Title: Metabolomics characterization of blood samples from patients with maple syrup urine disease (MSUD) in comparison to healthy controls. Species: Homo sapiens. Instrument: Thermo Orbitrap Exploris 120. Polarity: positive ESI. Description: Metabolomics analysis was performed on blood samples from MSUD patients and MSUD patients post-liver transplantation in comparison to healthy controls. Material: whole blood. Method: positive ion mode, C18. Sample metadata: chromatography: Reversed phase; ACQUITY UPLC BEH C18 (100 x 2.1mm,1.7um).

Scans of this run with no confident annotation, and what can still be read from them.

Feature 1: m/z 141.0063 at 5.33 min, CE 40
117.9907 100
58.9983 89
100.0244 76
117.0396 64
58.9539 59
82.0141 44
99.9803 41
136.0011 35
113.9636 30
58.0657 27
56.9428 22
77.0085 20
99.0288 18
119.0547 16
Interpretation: Reads as magnesium adduct ion (MgC4H6N2Cl+). Confidence 0.73.

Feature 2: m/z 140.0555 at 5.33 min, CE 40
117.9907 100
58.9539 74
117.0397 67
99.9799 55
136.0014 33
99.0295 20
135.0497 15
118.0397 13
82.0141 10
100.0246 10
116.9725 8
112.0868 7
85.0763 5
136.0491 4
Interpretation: Reads as magnesium adduct ion (MgC5H10NO2+). Confidence 0.67.

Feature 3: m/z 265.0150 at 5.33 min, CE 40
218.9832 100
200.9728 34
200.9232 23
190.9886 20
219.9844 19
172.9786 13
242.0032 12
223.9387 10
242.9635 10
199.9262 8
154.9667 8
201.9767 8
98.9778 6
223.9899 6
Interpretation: Likely inorganic or metal-containing ion. Confidence 0.80.

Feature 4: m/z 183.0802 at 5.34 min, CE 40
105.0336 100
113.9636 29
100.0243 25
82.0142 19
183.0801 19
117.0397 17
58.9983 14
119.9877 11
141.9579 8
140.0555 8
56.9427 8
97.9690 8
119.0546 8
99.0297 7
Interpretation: Likely Benzophenone, O=C(c1ccccc1)c1ccccc1 (C13H10O, [M+H]+). The spectrum may be mixed.

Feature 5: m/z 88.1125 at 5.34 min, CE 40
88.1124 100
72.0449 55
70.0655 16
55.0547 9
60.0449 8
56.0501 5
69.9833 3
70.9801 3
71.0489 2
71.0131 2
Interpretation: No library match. No formula scored well.

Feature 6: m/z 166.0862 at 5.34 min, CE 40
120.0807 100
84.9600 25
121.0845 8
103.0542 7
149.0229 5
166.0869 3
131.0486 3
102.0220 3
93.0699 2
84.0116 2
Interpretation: Fragments: 120.0807 C8H10N+, 103.0542 C8H7+. Likely Phenylalanine, NC(Cc1ccccc1)C(=O)O (C9H11NO2, [M+H]+). Confidence 0.83.
Ranked candidates for C9H11NO2 [M+H]+: Phenylalanine, NC(Cc1ccccc1)C(=O)O (83%) | none of these (17%)

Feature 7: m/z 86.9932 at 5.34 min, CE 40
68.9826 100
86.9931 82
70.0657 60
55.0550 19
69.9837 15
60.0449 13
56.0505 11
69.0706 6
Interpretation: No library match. No formula scored well. Precursor loses H2O to 68.9826.

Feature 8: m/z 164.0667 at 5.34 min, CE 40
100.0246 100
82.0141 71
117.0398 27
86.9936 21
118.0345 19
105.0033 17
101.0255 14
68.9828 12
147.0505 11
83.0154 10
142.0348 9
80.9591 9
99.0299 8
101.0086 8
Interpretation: Reads as magnesium adduct ion (MgC6H10N3O+). Confidence 0.72.

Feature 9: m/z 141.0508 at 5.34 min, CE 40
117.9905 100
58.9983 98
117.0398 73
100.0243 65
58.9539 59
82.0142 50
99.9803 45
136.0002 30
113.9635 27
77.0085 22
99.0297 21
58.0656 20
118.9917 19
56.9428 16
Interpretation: Reads as magnesium adduct ion (MgC4H9N2O2+). Confidence 0.75. The spectrum may be mixed.

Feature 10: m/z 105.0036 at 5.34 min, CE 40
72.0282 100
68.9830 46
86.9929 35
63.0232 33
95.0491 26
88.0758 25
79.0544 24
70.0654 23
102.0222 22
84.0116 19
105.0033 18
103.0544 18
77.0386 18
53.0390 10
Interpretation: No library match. No formula scored well. Precursor loses H2O to 86.9929, 2 H2O to 68.9830. The spectrum may be mixed.

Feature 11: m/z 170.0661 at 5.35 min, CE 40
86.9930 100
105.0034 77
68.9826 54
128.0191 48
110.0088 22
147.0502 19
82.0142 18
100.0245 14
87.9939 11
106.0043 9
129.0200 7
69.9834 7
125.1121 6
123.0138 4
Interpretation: Reads as magnesium adduct ion (MgC6H12NO3+). Confidence 0.86.

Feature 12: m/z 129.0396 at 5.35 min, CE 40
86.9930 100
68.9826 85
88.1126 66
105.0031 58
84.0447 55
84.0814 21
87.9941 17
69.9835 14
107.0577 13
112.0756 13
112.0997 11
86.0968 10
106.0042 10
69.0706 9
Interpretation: Reads as magnesium adduct ion (MgC4H9O3+). Confidence 0.91. The spectrum may be mixed.

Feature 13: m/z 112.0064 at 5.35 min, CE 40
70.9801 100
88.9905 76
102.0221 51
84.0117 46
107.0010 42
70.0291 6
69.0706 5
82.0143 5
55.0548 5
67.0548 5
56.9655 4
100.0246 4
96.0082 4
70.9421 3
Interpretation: Reads as calcium adduct ion (CaC3H6NO+). Confidence 0.65.

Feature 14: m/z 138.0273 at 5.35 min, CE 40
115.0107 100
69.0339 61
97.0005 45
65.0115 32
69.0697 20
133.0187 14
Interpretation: Reads as magnesium adduct ion (MgC4H6N2O2+). A better scan would help confirm this. Confidence 0.80.

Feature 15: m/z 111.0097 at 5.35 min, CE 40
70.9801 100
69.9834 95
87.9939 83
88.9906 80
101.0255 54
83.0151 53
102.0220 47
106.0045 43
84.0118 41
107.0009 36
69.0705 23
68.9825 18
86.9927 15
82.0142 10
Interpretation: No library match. No formula scored well. Precursor loses CO to 83.0151. The spectrum may be mixed.
